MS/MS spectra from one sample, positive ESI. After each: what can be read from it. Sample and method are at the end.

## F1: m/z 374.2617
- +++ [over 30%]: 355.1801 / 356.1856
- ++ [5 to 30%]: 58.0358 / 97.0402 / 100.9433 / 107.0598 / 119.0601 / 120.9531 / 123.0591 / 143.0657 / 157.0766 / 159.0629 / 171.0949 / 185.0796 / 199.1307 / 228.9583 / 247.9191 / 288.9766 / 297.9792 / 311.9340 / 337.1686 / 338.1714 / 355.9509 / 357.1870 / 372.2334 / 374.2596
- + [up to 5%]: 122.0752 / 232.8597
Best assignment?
Small ions: 157.0766 C10H9N2+, 119.0601 C7H7N2+, 107.0598 C6H7N2+, 97.0402 C4H5N2O+. No formula scored well. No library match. It comes off at 0.5 min.

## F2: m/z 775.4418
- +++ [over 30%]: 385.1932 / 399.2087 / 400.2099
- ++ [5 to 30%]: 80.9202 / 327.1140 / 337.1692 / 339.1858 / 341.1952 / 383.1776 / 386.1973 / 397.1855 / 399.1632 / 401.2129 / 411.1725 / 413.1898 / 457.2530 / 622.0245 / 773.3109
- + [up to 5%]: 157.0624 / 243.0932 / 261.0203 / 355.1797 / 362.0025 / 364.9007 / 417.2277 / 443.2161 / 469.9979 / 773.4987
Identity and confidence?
Ion formula probably C44H64NaO10+. (p = 0.59). It comes off at 4.0 min.
Fragment ions: m/z 413.1898 C31H25O+; m/z 399.1632 C17H28NaO9+; m/z 397.1855 C20H29O8+; m/z 341.1952 C18H29O6+; m/z 157.0624 C9H10NaO+

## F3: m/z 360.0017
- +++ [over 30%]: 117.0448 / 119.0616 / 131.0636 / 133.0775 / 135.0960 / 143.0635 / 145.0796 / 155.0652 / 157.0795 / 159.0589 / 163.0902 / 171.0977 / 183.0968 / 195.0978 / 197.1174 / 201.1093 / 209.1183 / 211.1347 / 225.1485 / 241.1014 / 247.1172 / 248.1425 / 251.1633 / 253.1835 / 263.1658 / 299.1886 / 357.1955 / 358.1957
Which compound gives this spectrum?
Small ions: 117.0448 C7H5N2+. No formula scored well. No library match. It comes off at 4.0 min.

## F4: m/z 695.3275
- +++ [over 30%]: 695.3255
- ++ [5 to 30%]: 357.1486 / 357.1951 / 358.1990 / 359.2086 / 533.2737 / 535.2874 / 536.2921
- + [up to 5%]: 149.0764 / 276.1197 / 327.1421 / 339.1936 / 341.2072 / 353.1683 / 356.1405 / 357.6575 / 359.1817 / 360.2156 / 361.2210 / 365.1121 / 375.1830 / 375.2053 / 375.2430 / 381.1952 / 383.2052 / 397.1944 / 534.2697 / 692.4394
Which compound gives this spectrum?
Losses from the precursor: C6H10O5 to 533.2737. No formula scored well. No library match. It comes off at 4.2 min.

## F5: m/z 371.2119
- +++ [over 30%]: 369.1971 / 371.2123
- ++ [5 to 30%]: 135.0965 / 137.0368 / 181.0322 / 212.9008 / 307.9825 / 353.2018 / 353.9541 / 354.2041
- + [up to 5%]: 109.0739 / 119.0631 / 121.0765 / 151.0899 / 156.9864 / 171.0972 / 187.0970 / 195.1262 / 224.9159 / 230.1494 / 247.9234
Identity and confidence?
Losses from the precursor: H2O to 353.2018. Small ions: 121.0765 C7H9N2+. Formula candidates: C25H27N2O+ (24% of fragment height). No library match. It comes off at 4.4 min.

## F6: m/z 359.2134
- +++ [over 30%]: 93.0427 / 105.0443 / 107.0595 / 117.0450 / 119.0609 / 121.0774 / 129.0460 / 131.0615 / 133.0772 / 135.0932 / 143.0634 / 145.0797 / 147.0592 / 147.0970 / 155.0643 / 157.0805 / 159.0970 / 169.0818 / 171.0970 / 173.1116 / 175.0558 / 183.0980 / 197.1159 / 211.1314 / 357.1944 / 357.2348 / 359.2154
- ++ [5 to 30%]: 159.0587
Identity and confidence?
Small ions: 119.0609 C7H7N2+, 117.0450 C7H5N2+, 105.0443 C6H5N2+. No formula scored well. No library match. It comes off at 4.6 min.

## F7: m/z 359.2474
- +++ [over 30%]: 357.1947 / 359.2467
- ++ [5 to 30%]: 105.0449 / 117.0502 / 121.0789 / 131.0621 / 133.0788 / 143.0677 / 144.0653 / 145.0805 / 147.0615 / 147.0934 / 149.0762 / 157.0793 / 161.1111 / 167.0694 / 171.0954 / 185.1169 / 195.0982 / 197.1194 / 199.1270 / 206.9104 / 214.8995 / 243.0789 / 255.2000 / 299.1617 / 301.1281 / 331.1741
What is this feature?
Small ions: 144.0653 C6H10NO3+, 105.0449 C6H5N2+. No formula scored well. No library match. It comes off at 4.9 min.

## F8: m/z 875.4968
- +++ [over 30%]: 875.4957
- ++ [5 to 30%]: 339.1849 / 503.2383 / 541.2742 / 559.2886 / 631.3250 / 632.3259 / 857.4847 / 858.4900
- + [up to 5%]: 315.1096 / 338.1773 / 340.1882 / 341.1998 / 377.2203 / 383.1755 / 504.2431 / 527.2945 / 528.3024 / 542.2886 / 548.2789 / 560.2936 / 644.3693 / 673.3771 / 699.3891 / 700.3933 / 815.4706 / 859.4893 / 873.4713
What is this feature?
Losses from the precursor: H2O to 857.4847. No formula scored well. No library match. It comes off at 5.0 min.

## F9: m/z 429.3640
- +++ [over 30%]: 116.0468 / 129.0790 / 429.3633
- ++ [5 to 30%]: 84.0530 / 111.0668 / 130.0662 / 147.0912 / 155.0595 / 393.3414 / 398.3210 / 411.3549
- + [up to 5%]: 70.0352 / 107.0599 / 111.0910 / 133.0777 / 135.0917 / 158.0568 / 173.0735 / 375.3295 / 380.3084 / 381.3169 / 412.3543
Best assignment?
Losses from the precursor: CH5N to 398.3210. Small ions: 147.0912 C9H11N2+, 111.0668 C4H7N4+. No formula scored well. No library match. It comes off at 5.3 min.

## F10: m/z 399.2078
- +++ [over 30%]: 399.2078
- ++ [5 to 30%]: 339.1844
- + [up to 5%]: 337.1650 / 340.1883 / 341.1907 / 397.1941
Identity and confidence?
Formula candidates: C26H27N2O2+ (56% of fragment height). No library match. It comes off at 5.4 min.

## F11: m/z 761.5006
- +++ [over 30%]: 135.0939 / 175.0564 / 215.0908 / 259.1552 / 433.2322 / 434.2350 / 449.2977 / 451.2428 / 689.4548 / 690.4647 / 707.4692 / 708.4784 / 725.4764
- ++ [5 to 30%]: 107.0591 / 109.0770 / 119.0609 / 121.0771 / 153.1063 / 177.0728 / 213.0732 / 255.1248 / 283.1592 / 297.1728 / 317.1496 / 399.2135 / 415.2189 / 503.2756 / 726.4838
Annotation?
Losses from the precursor: 2 H2O to 725.4764, 3 H2O to 707.4692. Small ions: 119.0609 C7H7N2+. No formula scored well. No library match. It comes off at 5.4 min.

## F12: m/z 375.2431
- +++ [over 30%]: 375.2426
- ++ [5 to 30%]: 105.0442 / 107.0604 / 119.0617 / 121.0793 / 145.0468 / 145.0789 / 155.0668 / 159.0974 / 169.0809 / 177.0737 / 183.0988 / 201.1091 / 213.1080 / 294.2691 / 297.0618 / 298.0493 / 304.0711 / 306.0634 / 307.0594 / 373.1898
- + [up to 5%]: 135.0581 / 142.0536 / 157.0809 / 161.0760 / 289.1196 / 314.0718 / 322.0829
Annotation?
Small ions: 107.0604 C6H7N2+, 105.0442 C6H5N2+. No formula scored well. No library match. It comes off at 5.9 min.

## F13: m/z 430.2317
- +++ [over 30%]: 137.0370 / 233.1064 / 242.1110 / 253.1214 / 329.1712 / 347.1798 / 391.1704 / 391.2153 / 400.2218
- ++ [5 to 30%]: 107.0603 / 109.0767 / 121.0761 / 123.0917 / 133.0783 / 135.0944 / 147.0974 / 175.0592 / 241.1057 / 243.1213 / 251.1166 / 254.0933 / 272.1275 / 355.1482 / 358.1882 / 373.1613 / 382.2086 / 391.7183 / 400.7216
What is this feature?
Small ions: 123.0917 C7H11N2+, 121.0761 C7H9N2+, 107.0603 C6H7N2+. No formula scored well. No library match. It comes off at 6.0 min.

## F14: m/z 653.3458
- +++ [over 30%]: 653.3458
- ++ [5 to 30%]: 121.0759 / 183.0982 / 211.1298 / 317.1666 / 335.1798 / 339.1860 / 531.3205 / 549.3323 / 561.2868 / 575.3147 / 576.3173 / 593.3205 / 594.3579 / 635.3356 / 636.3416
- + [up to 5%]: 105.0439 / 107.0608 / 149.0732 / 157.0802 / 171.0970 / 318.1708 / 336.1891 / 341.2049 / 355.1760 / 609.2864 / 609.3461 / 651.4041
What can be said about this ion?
Losses from the precursor: H2O to 635.3356. Small ions: 121.0759 C7H9N2+, 107.0608 C6H7N2+. No formula scored well. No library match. It comes off at 6.9 min.

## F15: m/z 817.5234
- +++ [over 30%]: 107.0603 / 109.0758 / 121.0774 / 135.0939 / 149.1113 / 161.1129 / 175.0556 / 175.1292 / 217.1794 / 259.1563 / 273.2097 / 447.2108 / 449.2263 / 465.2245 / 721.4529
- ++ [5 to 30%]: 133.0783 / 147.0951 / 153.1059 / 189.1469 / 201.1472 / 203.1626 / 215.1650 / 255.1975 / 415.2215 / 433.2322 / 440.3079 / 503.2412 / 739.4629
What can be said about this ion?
Small ions: 109.0758 C6H9N2+, 107.0603 C6H7N2+. No formula scored well. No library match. It comes off at 6.9 min.

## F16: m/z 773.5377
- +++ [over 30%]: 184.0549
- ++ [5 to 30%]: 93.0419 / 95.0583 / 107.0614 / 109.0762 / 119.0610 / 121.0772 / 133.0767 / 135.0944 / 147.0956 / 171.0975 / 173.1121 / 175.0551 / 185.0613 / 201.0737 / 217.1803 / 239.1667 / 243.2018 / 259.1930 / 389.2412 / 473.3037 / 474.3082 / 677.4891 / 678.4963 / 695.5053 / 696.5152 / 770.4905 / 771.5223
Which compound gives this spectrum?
Small ions: 109.0762 C6H9N2+. No formula scored well. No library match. It comes off at 7.8 min.

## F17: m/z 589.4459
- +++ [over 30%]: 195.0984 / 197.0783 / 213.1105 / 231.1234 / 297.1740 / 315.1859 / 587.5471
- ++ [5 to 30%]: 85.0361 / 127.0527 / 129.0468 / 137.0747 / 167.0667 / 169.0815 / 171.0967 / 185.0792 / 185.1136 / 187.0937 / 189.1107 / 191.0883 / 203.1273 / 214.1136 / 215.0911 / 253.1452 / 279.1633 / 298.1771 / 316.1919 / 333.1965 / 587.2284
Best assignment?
No formula scored well. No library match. It comes off at 8.6 min.

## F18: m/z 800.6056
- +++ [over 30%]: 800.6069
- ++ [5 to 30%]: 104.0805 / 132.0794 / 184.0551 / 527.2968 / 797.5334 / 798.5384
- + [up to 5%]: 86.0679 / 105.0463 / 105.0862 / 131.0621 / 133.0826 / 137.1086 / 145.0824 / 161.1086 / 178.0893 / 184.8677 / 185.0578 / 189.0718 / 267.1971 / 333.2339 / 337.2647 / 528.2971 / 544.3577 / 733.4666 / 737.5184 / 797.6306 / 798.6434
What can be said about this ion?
No formula scored well. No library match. It comes off at 8.9 min.

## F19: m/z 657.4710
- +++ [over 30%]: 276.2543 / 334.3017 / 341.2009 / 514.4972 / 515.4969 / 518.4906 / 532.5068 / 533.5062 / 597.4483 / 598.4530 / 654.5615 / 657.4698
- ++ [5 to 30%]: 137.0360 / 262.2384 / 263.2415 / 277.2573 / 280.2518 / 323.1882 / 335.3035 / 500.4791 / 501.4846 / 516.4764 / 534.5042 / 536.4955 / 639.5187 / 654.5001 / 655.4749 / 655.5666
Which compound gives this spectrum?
Losses from the precursor: C2H4O2 to 597.4483. No formula scored well. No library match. It comes off at 9.4 min.

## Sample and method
Sample origin: Sarcophyton glaucum
MS platform: maXis
Sample: latitude and longitude as deposited: 7.18 N, 134.36 E; genotype: clade F; method: C18 reverse phase, ESI positive, maXis; extract: dichloromethane-methanol (1:1); material: soft coral tissue, dried
Project: Sarcophyton coral samples from Palau
Tags: coral
